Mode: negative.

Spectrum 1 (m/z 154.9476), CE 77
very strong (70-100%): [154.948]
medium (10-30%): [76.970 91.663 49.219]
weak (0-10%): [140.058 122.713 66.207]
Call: Ion formula probably C2H3O4S2-. This scan alone may not settle the call. The spectrum may be mixed. Observed at 16.1 min.

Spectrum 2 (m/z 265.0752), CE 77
very strong (70-100%): [59.014 [C2H3O2-]]
strong (30-70%): [57.662 94.164]
medium (10-30%): [199.926]
Call: Ion formula C10H17O6S-; adduct and structure open. This scan alone may not settle the call. Observed at 16.1 min.

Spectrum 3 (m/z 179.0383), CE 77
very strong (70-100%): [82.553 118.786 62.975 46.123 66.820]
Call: Ion formula probably C6H11O4S-. This scan alone may not settle the call. Much of the strong signal is not assigned to this ion. The spectrum may be mixed. Observed at 16.1 min.

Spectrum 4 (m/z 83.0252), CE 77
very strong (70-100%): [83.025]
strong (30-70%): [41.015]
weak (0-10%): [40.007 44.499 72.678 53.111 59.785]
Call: C3H3N2O-; most likely C3H4N2O as [M-H]-. No structure assigned. Observed at 16.1 min.
Chance of each structure for C3H4N2O [M-H]-: N-cyanoacetamide, CC(=O)NC#N, p=45%; something else, p=55%

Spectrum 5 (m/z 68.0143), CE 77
very strong (70-100%): [68.014 [C3H2NO- precursor]]
strong (30-70%): [50.004 [C3N- (H2O lost)]]
weak (0-10%): [50.060]
Call: C3H2NO-; most likely C3H3NO as [M-H]-. No structure assigned. Observed at 16.1 min.

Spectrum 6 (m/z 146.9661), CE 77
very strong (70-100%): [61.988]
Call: Reads as inorganic or metal-containing ion. This scan alone may not settle the call. Observed at 16.1 min.

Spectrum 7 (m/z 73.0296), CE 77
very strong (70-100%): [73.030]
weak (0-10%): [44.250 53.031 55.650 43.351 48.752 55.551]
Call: Ion formula probably C3H5O2-. This scan alone may not settle the call. Observed at 16.1 min.

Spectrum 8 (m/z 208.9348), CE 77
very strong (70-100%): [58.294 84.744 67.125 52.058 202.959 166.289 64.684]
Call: Ion formula probably C5H3Cl2N2OS-. This scan alone may not settle the call. Much of the strong signal is not assigned to this ion. Observed at 16.1 min.

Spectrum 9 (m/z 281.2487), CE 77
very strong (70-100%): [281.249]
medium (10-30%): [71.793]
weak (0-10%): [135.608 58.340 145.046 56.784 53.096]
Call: Ion formula C18H33O2-; adduct and structure open. This scan alone may not settle the call. Observed at 16.1 min.

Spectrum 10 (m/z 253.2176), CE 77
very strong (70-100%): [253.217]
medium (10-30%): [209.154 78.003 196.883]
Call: A weak lead: FA 16:1, C16H30O2, [M-H]-. Observed at 16.1 min.

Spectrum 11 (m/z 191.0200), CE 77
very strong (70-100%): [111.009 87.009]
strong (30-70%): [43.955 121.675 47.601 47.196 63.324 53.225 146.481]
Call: Tentatively Citric acid, O=C(O)CC(O)(CC(=O)O)C(=O)O or a related isomer (C6H8O7, [M-H]-). Much of the strong signal is not assigned to this ion. Observed at 16.1 min.

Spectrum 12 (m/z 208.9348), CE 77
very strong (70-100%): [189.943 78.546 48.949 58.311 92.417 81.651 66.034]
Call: Ion formula probably C5H3Cl2N2OS-. This scan alone may not settle the call. Much of the strong signal is not assigned to this ion. Observed at 16.1 min.

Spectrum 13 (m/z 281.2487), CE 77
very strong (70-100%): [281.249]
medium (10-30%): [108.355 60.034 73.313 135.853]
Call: Ion formula C18H33O2-; adduct and structure open. This scan alone may not settle the call. Observed at 16.1 min.

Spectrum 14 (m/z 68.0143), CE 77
very strong (70-100%): [68.014 [C3H2NO- precursor]]
strong (30-70%): [50.004 [C3N- (H2O lost)]]
medium (10-30%): [59.187 49.084 45.873]
Call: C3H2NO-; most likely C3H3NO as [M-H]-. No structure assigned. This scan alone may not settle the call. Observed at 16.1 min.

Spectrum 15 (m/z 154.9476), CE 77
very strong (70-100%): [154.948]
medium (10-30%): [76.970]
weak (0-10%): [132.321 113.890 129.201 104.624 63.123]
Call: Ion formula probably C2H3O4S2-. This scan alone may not settle the call. The spectrum may be mixed. Observed at 16.1 min.

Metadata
Sample origin: Escherichia coli
MS platform: Thermo Orbitrap Exploris 240
Sample metadata: time: 2 h; material: bacterial cell pellet; strain: clinical isolate; dose: 4x MIC
Study: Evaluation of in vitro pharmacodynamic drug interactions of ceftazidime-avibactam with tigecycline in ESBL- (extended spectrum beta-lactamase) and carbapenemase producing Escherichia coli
